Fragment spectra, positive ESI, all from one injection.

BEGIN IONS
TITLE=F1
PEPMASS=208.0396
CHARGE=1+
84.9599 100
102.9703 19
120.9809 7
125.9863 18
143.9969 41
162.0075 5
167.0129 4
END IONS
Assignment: Likely calcium adduct ion: CaC7H10N3O2+. Estimated probability 0.80. tR 3.4 min.

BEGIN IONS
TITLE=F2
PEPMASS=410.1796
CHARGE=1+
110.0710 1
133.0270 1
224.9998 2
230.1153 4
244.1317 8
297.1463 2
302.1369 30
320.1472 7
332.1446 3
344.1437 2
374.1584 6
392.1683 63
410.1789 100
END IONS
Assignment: Tentative composition C23H25N2O5+. The selected precursor is its M+1 isotope peak. tR 2.5 min.

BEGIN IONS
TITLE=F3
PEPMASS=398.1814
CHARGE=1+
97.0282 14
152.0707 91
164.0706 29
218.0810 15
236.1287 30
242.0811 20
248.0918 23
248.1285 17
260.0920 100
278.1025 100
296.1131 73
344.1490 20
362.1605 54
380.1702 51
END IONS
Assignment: Likely formula C19H27NO8 ([M+H]+, ion C19H28NO8+). Estimated probability 0.81. tR 2.6 min.
Peaks:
- m/z 97.0282 C5H5O2+
- m/z 152.0707 C8H10NO2+
- m/z 164.0706 C9H10NO2+
- m/z 218.0810 C12H12NO3+
- m/z 236.1287 C13H18NO3+
- m/z 248.0918 C13H14NO4+
- m/z 248.1285 C14H18NO3+
- m/z 278.1025 C14H16NO5+
- m/z 296.1131 C14H18NO6+
- m/z 344.1490 C19H22NO5+ (3 H2O lost)
- m/z 362.1605 C19H24NO6+ (2 H2O lost)
- m/z 380.1702 C19H26NO7+ (H2O lost)

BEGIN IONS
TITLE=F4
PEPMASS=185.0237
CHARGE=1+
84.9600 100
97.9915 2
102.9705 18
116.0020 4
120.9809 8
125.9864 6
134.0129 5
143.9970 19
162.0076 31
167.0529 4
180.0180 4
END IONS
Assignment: Likely calcium adduct ion: CaC5H9N2O3+. Estimated probability 0.93. tR 3.1 min.

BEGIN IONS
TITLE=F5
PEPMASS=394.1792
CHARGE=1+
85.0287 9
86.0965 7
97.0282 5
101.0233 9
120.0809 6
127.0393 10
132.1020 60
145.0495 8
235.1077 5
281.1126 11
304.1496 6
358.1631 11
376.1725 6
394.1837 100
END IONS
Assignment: Fragments with one fitting formula: 132.1020 C6H14NO2+, 127.0393 C6H7O3+, 120.0809 C8H10N+, 101.0233 C4H5O3+, 97.0282 C5H5O2+, 86.0965 C5H12N+, 85.0287 C4H5O2+. Formula: undetermined. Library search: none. tR 2.4 min.

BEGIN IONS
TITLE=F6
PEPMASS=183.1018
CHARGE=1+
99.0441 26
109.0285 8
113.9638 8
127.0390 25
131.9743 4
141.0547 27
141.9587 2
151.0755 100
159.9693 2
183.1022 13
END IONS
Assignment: Likely formula C10H14O3 ([M+H]+, ion C10H15O3+). Estimated probability 0.86. tR 2.4 min.
Structure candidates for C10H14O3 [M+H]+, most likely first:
- methyl 2-methyl-5-propan-2-ylfuran-3-carboxylate, COC(=O)c1cc(C(C)C)oc1C: 0.11
- methyl 5,5-dimethyl-3-oxocyclohexene-1-carboxylate, COC(=O)C1=CC(=O)CC(C)(C)C1: 0.07
- none of these: 0.82
Peaks:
- m/z 99.0441 C5H7O2+ (C5H8O lost)
- m/z 109.0285 C6H5O2+ (C4H10O lost)
- m/z 127.0390 C6H7O3+ (C4H8 lost)
- m/z 141.0547 C7H9O3+ (C3H6 lost)
- m/z 151.0755 C9H11O2+ (CH4O lost)
- m/z 183.1022 C10H15O3+ precursor

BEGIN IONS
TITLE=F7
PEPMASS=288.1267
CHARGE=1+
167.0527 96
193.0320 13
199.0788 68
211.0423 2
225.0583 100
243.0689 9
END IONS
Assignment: Likely formula C13H18O4S ([M+NH4]+, ion C13H22NO4S+). Class: Thiophenes. Estimated probability 0.76. tR 2.6 min.
Peaks:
- m/z 167.0527 C9H11OS+
- m/z 193.0320 C10H9O2S+ (C3H13NO2 lost)
- m/z 199.0788 C10H15O2S+ (C3H7NO2 lost)
- m/z 225.0583 C11H13O3S+ (C2H9NO lost)
- m/z 243.0689 C11H15O4S+ (C2H7N lost)

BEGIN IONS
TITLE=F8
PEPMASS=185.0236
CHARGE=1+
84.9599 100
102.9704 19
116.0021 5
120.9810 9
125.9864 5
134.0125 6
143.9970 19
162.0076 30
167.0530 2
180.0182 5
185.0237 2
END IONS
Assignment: Likely calcium adduct ion: CaC5H9N2O3+. Estimated probability 0.93. tR 3.4 min.

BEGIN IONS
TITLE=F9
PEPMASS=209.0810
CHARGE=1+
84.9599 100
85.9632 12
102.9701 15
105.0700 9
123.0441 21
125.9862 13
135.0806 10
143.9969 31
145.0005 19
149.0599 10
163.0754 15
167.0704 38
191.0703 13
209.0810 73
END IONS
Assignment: Composition C11H13O4+; not identified further. tR 3.1 min.

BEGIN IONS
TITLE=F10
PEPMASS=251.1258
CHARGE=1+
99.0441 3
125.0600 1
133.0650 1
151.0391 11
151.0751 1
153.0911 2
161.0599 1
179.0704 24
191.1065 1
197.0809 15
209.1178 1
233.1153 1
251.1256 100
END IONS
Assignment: Composition C12H20NaO4+; not identified further. Another ion of the same compound would help confirm this. tR 3.3 min.

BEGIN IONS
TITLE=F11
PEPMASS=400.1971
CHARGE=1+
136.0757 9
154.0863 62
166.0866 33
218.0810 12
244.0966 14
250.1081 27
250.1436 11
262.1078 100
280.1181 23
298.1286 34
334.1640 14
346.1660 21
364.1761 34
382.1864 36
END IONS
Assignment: Likely formula C19H29NO8 ([M+H]+, ion C19H30NO8+). Estimated probability 0.93. tR 2.6 min.
Peaks:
- m/z 136.0757 C8H10NO+
- m/z 154.0863 C8H12NO2+
- m/z 166.0866 C9H12NO2+
- m/z 218.0810 C12H12NO3+
- m/z 250.1081 C13H16NO4+
- m/z 250.1436 C14H20NO3+
- m/z 280.1181 C14H18NO5+
- m/z 298.1286 C14H20NO6+
- m/z 334.1640 C18H24NO5+ (CH6O3 lost)
- m/z 346.1660 C19H24NO5+ (3 H2O lost)
- m/z 364.1761 C19H26NO6+ (2 H2O lost)
- m/z 382.1864 C19H28NO7+ (H2O lost)

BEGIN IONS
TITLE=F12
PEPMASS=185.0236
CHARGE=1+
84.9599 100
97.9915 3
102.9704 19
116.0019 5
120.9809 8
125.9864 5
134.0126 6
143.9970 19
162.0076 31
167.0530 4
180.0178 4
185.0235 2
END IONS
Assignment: Likely calcium adduct ion: CaC5H9N2O3+. Estimated probability 0.93. tR 3.2 min.

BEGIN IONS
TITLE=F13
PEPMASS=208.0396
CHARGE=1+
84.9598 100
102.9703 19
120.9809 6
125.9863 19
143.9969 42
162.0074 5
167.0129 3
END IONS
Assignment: Likely calcium adduct ion: CaC7H10N3O2+. Estimated probability 0.80. tR 3.5 min.

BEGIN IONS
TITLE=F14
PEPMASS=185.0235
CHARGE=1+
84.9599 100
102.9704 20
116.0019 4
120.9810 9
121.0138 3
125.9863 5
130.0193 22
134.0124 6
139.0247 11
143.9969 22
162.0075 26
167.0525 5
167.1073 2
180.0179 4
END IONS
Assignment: Likely calcium adduct ion: CaC5H9N2O3+. Estimated probability 0.93. tR 2.8 min.

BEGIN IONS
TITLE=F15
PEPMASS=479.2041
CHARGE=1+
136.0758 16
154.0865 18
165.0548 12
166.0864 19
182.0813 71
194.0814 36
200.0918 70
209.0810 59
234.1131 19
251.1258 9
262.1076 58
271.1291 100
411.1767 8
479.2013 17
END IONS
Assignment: Fragments with one fitting formula: 154.0865 C8H12NO2+, 136.0758 C8H10NO+. Tentative formulas, best first: C24H35N2O4S2+ (score 0.10, explains 97%). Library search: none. tR 2.9 min.

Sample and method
Organism: Bacillus subtilis
MS platform: Q Exactive
Study design: Bacillus subtilis variants recovered before (pre-ST) and after (post-ST) coculture with the soil fungus Setophoma terrestris were profiled by LC-MS/MS. The study asks how the metabolome changed, notably lipopeptides, and what drives the gain of antifungal activity. Many runs here (Bsub4_N) are bioactivity-guided fractions.
Dataset: Bacillus-Fungus interaction IV
MassIVE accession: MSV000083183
